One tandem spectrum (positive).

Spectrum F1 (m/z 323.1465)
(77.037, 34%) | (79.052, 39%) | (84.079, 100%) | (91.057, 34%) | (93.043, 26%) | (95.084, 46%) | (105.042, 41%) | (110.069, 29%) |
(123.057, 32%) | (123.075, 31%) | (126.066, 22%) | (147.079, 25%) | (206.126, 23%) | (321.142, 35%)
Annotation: By mass alone: 84.079 C5H10N+. Commonly read as 84.079 (lysine or pipecolate immonium), though other structures fit. Retention 2.4 min.

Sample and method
Acquired on: maXis
Run type: blank
Data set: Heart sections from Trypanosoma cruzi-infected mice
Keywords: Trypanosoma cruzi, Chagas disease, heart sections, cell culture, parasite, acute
